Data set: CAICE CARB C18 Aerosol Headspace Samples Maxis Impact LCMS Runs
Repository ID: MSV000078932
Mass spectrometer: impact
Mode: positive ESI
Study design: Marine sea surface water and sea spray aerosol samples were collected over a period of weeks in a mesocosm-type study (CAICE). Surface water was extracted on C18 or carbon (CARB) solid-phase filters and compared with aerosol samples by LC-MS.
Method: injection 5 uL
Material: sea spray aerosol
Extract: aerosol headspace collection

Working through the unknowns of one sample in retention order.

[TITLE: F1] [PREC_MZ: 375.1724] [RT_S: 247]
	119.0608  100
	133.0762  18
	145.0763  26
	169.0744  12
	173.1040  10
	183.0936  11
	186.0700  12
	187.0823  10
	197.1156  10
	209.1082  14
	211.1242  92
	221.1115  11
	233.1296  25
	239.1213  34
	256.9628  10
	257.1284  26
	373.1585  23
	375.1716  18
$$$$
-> Tentative formulas, best first: C20H27N2O3S+ (score 0.38, explains 93%).

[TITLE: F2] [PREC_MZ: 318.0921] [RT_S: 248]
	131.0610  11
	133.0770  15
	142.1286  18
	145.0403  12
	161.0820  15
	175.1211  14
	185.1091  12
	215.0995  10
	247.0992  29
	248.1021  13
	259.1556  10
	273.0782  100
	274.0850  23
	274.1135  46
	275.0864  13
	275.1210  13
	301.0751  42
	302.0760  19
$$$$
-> Mass differences fit HNCO to 275.0864.

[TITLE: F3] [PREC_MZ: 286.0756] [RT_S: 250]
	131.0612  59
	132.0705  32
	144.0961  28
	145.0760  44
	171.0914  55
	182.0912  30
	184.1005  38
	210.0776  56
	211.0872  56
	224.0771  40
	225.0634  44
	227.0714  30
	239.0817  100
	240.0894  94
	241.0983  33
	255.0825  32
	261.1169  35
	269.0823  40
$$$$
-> No annotation.

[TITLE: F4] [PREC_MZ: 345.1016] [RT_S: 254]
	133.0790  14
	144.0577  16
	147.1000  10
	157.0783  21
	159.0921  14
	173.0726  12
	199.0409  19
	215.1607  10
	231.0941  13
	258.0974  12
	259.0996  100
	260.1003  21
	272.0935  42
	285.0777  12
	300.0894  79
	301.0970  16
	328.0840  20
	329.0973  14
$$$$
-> Tentative formulas, best first: C16H17N4O3S+ (score 0.09, explains 84%).

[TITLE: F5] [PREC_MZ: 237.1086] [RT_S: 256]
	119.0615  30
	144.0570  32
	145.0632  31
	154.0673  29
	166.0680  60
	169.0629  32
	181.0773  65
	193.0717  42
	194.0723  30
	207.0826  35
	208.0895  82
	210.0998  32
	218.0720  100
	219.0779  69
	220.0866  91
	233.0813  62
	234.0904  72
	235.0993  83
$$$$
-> Mass differences fit HCN to 210.0998.

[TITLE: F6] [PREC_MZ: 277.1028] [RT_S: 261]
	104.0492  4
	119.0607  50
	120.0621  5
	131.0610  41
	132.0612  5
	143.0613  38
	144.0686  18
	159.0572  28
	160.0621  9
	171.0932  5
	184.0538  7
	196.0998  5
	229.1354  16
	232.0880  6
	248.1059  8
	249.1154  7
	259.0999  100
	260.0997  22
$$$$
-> Reads as calcium adduct ion (CaC16H17N2+). (p = 0.59)

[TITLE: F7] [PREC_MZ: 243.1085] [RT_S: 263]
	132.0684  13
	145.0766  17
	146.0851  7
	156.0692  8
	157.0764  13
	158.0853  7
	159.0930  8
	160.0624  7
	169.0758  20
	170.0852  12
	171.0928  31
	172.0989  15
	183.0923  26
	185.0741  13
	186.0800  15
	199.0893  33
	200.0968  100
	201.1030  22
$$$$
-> Best ion formula, uncertain: C12H16N2NaO2+. Another ion of the same compound would help confirm this.

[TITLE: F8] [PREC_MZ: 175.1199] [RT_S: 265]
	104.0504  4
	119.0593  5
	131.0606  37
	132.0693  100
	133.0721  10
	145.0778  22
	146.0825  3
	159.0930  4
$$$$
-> Likely 2-Butyl-1H-benzimidazole, CCCCc1nc2ccccc2[nH]1 (C11H14N2, [M+H]+). (p = 0.81).
Possible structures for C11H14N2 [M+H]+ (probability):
  0.81 2-Butyl-1H-benzimidazole, CCCCc1nc2ccccc2[nH]1
  0.19 something else
Assigned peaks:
  119.0593 = C7H7N2+ (piece *c1nc2ccccc2[nH]1)
  159.0930 = C10H11N2+ loss of CH4

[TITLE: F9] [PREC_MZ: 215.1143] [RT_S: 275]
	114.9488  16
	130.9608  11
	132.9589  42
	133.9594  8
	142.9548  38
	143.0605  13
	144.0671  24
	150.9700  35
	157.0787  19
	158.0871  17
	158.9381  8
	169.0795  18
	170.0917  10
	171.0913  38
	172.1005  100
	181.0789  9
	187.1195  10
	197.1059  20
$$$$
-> Best ion formula, uncertain: C13H15N2O+. This scan alone may not settle the call.

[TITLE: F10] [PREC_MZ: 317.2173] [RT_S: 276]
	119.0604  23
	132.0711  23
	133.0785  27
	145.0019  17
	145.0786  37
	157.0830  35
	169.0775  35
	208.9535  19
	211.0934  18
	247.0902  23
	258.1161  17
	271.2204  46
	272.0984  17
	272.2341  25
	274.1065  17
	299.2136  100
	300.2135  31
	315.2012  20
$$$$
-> Composition C19H29N2O2+; not identified further. This scan alone may not settle the call. Much of the strong signal is not assigned to this ion.

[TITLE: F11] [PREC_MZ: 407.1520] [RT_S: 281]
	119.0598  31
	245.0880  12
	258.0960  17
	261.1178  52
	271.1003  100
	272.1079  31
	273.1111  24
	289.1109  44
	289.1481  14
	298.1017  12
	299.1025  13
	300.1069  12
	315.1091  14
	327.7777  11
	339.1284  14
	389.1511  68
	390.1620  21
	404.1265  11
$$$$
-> Unknown.

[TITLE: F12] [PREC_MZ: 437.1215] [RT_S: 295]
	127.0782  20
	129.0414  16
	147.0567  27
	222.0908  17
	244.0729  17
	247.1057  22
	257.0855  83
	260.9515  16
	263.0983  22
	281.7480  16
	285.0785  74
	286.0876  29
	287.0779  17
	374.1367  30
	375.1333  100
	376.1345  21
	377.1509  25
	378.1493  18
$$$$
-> No confident match or formula.

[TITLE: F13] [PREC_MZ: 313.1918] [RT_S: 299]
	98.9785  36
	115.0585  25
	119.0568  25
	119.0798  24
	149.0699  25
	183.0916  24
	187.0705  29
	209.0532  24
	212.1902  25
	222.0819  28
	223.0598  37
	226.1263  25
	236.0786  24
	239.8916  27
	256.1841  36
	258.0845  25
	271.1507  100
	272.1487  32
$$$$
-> Small ions: 119.0798 C4H11N2O2+.

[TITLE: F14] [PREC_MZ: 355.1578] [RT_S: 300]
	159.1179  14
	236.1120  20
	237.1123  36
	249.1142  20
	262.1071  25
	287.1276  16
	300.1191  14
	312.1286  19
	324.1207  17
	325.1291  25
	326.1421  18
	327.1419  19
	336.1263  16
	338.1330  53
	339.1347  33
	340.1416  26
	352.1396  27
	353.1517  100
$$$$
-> Mass differences fit NH3 to 338.1330.

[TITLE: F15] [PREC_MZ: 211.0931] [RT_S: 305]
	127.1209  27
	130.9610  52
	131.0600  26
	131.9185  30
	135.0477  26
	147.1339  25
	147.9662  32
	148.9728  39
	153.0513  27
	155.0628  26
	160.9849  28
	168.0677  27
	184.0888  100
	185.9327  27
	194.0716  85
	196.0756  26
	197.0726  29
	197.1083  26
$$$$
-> Unknown.

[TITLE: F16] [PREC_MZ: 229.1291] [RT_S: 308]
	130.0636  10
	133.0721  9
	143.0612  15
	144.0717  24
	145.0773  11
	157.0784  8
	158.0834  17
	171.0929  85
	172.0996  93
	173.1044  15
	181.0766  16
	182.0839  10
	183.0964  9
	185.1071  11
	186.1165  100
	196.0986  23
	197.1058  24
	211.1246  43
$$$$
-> Mass differences fit CH4O to 197.1058.

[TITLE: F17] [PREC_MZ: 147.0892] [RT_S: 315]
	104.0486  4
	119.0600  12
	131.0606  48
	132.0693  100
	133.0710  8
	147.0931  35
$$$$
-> [M+H]+ of C9H10N2; best candidate, uncertain: 2-Ethylbenzimidazole, CCc1nc2ccccc2[nH]1. This scan alone may not settle the call. (p = 0.55).
Possible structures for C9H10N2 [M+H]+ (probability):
  0.55 2-Ethylbenzimidazole, CCc1nc2ccccc2[nH]1
  0.45 something else
Assigned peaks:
  119.0600 = C7H7N2+ loss of C2H4
  147.0931 = precursor

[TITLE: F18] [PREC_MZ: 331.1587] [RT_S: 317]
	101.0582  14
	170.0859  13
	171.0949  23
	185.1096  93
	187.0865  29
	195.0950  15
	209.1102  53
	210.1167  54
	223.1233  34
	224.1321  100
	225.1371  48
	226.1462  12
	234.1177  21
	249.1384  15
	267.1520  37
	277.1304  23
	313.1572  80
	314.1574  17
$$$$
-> Mass differences fit 3 H2O to 277.1304.

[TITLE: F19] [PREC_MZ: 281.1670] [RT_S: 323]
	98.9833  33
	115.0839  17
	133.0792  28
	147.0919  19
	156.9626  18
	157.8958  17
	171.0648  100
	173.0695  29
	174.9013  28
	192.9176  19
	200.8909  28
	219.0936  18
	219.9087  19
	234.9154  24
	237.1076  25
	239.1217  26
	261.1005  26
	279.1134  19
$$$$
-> Mass differences fit C3H6 to 239.1217.

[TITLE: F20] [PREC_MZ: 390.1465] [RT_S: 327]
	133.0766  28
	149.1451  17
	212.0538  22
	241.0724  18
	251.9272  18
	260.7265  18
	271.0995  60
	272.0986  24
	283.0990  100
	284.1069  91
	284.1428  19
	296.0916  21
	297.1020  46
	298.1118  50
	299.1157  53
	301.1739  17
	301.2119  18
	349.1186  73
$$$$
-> Tentative formulas, best first: C20H25NO5P+ (score 0.37, explains 82%).

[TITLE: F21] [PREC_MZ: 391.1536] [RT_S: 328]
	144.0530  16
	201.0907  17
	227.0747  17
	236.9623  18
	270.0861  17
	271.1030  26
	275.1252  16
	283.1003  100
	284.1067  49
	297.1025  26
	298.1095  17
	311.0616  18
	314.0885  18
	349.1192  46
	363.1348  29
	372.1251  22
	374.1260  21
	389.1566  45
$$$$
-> Tentative formulas, best first: C22H20FN4O2+ (score 0.11, explains 72%). Mass differences fit NH3 to 374.1260.

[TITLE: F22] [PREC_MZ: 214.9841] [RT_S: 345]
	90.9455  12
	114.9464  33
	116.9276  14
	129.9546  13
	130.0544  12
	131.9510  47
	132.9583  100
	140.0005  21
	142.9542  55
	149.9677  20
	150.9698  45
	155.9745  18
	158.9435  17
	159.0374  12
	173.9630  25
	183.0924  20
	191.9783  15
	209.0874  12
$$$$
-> Reads as inorganic or metal-containing ion. This scan alone may not settle the call. (p = 0.67)

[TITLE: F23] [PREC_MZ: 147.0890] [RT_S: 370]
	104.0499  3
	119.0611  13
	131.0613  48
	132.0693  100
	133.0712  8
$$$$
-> [M+H]+ of C9H10N2; best candidate, uncertain: 2-Ethylbenzimidazole, CCc1nc2ccccc2[nH]1. (p = 0.64).
Possible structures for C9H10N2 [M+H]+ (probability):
  0.64 2-Ethylbenzimidazole, CCc1nc2ccccc2[nH]1
  0.36 something else
Assigned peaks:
  119.0611 = C7H7N2+ loss of C2H4

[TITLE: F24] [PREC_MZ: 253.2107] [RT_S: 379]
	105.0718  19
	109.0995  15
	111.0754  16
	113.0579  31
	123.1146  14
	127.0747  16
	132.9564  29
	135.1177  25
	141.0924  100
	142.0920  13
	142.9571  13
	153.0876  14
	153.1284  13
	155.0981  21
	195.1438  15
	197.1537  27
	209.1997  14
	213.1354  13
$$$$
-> No confident match or formula.

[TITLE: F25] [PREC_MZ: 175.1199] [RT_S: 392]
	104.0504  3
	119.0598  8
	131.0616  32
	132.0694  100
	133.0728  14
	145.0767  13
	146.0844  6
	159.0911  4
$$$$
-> Likely 2-Butyl-1H-benzimidazole, CCCCc1nc2ccccc2[nH]1 (C11H14N2, [M+H]+). (p = 0.81).
Possible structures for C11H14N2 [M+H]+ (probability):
  0.81 2-Butyl-1H-benzimidazole, CCCCc1nc2ccccc2[nH]1
  0.19 something else
Assigned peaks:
  119.0598 = C7H7N2+ (piece *c1nc2ccccc2[nH]1)
  159.0911 = C10H11N2+ loss of CH4
